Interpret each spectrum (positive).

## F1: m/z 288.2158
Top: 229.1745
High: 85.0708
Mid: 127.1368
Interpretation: Ion formula probably C15H30NO4+. A better scan would help confirm this. Some main peaks are unassigned, so the spectrum may be mixed. Retention time: 10.3 min.

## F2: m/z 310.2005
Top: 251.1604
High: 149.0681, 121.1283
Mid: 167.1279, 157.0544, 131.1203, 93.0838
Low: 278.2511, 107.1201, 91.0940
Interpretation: Likely formula C15H29NO4 ([M+Na]+, ion C15H29NNaO4+). Another ion of the same compound would help confirm this. Confidence 0.70. Retention time: 10.3 min.
Fragment ions: 251.1604 C13H24NaO3+ (loss of C2H5NO)

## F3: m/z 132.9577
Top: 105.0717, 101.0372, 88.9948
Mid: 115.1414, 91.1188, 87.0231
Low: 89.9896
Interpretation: Likely inorganic or metal-containing ion. A better scan would help confirm this. Confidence 0.71. Retention time: 10.4 min.

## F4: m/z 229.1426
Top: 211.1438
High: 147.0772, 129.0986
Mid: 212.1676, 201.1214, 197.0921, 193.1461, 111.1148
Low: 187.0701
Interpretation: Ion formula probably C12H21O4+. A better scan would help confirm this. Some main peaks are unassigned, so the spectrum may be mixed. Retention time: 10.4 min.

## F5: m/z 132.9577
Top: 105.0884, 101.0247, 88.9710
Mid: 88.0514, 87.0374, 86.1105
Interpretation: Likely inorganic or metal-containing ion. A better scan would help confirm this. Confidence 0.72. Retention time: 10.3 min.

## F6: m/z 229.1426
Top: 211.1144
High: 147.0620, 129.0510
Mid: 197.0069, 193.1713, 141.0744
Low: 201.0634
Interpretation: Composition C12H21O4+; not identified further. A better scan would help confirm this. Some main peaks are unassigned, so the spectrum may be mixed. Retention time: 10.3 min.

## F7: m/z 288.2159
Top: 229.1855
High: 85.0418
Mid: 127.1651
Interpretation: Ion formula probably C15H30NO4+. A better scan would help confirm this. Some main peaks are unassigned, so the spectrum may be mixed. Retention time: 10.3 min.

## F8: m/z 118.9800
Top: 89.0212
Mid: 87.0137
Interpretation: Likely inorganic or metal-containing ion. A better scan would help confirm this. Confidence 0.78. Retention time: 10.3 min.

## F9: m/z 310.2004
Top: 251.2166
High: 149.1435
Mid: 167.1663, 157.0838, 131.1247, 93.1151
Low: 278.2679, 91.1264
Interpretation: Composition C15H29NNaO4+; not identified further. Another ion of the same compound would help confirm this. Some main peaks are unassigned, so the spectrum may be mixed. Retention time: 10.4 min.

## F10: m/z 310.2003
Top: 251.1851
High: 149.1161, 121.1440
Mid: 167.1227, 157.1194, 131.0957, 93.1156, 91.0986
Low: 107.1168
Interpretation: Ion formula probably C15H29NNaO4+. Another ion of the same compound would help confirm this. Confidence 0.61. Retention time: 10.3 min.
Fragment ions: 149.1161 C7H17O3+

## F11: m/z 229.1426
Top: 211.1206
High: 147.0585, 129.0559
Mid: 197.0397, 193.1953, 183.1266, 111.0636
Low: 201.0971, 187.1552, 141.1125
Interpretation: Ion formula probably C12H21O4+. A better scan would help confirm this. Some main peaks are unassigned, so the spectrum may be mixed. Retention time: 10.3 min.

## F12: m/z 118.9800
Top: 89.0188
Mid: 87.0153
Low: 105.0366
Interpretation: Likely inorganic or metal-containing ion. A better scan would help confirm this. Confidence 0.78. Retention time: 10.3 min.

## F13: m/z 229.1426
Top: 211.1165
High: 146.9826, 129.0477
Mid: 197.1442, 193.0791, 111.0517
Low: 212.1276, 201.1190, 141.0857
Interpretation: Ion formula probably C12H21O4+. A better scan would help confirm this. Some main peaks are unassigned, so the spectrum may be mixed. Retention time: 10.3 min.

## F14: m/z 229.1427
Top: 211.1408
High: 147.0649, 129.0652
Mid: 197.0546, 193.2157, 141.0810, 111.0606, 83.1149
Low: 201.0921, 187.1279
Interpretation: Ion formula probably C12H21O4+. A better scan would help confirm this. Some main peaks are unassigned, so the spectrum may be mixed. Retention time: 10.3 min.

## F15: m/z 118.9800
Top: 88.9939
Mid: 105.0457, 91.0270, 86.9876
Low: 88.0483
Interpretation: Likely inorganic or metal-containing ion. A better scan would help confirm this. Confidence 0.78. Retention time: 10.3 min.

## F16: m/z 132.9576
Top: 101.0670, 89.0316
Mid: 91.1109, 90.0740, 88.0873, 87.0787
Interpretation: Likely inorganic or metal-containing ion. A better scan would help confirm this. Confidence 0.76. Retention time: 10.3 min.

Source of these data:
Source: Homo sapiens
Mass spectrometer: LTQ Orbitrap Velos (Thermo Scientific)
Material: maternal plasma
Dataset: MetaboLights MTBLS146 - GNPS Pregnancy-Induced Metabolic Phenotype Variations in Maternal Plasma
